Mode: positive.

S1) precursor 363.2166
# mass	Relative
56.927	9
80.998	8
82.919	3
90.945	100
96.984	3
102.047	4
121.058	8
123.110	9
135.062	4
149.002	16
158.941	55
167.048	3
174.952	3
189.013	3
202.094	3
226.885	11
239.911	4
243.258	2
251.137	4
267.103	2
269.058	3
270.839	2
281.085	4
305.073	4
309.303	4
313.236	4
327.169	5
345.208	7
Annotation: Ion formula probably C21H31O5+. Much of the strong signal is not assigned to this ion. It comes off at 8.8 min.

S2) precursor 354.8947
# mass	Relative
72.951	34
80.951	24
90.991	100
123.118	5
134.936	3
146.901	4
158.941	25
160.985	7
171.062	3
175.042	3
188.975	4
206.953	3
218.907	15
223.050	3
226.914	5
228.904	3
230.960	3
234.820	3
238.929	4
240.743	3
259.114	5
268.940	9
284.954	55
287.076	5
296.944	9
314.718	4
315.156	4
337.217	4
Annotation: Reads as inorganic or metal-containing ion. It comes off at 8.8 min.

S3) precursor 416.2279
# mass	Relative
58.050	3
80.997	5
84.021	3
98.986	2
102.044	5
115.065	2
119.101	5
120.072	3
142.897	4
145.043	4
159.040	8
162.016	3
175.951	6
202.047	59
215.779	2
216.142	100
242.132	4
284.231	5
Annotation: Ion formula C20H34NO8+; adduct and structure open. This scan alone may not settle the call. It comes off at 8.8 min.

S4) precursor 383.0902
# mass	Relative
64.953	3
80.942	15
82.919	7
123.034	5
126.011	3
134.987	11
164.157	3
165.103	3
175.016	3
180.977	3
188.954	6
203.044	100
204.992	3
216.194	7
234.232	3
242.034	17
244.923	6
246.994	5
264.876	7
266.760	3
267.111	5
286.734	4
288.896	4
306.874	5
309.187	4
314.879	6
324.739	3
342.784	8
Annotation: Formula candidates: C19H16ClN4O3+, score 0.12. It comes off at 8.8 min.

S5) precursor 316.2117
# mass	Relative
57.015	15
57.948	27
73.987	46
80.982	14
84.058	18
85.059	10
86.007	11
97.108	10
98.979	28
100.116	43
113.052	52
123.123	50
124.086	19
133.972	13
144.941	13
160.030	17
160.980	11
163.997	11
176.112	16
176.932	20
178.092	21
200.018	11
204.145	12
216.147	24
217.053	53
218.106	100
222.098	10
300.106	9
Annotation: Ion formula C16H30NO5+; adduct and structure open. This scan alone may not settle the call. Much of the strong signal is not assigned to this ion. It comes off at 8.8 min.

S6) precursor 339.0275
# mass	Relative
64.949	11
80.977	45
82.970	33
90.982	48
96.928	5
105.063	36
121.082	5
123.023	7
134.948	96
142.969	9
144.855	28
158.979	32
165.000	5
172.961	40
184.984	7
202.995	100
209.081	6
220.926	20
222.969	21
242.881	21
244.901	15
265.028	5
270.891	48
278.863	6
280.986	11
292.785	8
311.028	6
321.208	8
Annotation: Reads as inorganic or metal-containing ion. It comes off at 8.8 min.

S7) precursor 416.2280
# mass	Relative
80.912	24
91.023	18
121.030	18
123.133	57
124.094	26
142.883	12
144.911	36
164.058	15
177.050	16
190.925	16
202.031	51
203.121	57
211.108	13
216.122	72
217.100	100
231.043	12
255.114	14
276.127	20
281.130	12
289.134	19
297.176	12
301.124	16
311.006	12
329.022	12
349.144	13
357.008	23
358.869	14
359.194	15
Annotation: Ion formula C20H34NO8+; adduct and structure open. This scan alone may not settle the call. Much of the strong signal is not assigned to this ion. It comes off at 8.8 min.

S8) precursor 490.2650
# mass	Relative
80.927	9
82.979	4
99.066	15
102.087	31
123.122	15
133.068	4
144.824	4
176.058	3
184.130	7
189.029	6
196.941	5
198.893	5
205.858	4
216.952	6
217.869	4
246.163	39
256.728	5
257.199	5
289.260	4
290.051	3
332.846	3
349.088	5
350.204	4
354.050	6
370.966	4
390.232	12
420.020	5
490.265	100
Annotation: Unassigned. It comes off at 8.8 min.

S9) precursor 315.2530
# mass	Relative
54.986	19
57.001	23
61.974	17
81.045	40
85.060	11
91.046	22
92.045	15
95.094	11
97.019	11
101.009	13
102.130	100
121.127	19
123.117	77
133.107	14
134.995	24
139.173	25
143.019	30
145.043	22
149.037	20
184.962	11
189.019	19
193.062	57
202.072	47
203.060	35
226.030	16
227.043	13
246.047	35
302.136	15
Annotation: Ion formula probably C18H35O4+. Much of the strong signal is not assigned to this ion. It comes off at 8.8 min.

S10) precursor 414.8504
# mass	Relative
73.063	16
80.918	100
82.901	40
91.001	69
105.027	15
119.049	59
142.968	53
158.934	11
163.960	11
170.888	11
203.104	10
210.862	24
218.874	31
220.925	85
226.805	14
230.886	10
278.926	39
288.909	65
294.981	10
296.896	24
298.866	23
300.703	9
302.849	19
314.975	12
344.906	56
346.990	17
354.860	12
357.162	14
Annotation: Reads as inorganic or metal-containing ion. It comes off at 8.8 min.

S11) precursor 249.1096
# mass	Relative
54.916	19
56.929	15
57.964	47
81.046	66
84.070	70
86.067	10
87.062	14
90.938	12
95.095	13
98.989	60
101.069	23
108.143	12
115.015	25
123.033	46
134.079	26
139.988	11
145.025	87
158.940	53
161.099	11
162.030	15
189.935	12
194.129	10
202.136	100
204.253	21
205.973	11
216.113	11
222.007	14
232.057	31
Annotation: Ion formula probably C12H18NaO4+. Much of the strong signal is not assigned to this ion. It comes off at 8.8 min.

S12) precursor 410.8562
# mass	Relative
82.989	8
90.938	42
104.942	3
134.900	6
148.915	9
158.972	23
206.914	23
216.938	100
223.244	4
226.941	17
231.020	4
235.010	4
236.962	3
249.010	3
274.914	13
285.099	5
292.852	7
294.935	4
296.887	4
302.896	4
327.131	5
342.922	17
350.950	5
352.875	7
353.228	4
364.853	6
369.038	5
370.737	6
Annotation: Reads as inorganic or metal-containing ion. It comes off at 8.8 min.

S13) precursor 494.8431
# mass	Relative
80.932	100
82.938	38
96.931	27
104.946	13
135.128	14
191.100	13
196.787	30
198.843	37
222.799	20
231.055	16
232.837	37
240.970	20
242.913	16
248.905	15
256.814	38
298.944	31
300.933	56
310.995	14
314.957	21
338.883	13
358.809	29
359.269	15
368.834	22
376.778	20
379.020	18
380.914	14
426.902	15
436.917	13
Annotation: Reads as inorganic or metal-containing ion. It comes off at 8.8 min.

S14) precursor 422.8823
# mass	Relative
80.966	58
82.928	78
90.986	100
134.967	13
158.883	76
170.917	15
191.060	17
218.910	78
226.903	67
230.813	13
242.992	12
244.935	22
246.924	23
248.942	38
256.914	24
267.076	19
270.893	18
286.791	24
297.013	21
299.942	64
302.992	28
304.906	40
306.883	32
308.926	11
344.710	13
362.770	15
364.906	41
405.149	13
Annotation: Reads as inorganic or metal-containing ion. It comes off at 8.8 min.

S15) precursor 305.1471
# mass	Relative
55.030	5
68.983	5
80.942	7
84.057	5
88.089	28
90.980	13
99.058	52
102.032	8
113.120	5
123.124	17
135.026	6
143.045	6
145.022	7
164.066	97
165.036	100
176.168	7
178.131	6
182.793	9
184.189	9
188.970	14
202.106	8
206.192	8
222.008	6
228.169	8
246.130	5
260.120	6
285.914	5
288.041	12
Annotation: Ion formula C14H22N2NaO4+; adduct and structure open. This scan alone may not settle the call. Much of the strong signal is not assigned to this ion. It comes off at 8.8 min.

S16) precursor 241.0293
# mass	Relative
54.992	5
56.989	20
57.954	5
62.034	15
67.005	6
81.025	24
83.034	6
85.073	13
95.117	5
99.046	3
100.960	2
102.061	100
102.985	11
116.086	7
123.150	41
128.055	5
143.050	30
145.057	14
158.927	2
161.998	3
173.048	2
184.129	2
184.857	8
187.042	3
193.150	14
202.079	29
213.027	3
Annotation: Ion formula probably C12H10NaO2S+. This ion alone may not settle the call. Much of the strong signal is not assigned to this ion. It comes off at 8.8 min.

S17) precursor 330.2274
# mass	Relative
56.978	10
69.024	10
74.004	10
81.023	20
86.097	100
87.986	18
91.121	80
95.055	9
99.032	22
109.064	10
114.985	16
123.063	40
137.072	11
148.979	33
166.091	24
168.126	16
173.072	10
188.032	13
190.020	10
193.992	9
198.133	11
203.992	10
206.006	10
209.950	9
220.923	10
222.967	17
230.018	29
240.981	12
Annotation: Ion formula probably C17H32NO5+. Much of the strong signal is not assigned to this ion. It comes off at 8.8 min.

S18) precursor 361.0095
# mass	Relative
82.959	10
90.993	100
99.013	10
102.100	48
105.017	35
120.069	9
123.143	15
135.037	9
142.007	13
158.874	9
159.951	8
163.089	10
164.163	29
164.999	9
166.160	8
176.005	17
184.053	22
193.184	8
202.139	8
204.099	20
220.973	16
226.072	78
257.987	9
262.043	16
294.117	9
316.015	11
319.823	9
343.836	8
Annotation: Reads as inorganic or metal-containing ion. This scan alone may not settle the call. It comes off at 8.8 min.

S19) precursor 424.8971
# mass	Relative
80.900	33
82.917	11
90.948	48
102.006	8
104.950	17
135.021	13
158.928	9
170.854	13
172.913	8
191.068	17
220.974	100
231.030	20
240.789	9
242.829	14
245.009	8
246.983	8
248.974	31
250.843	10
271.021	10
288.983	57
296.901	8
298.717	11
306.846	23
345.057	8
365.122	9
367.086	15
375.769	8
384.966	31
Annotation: Reads as inorganic or metal-containing ion. It comes off at 8.8 min.

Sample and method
Sample origin: Homo sapiens
Acquired on: Orbitrap Eclipse
Preparation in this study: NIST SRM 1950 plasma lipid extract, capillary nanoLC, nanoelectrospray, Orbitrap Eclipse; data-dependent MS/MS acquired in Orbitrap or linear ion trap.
Method: MS/MS in quadrupole linear ion trap
Material: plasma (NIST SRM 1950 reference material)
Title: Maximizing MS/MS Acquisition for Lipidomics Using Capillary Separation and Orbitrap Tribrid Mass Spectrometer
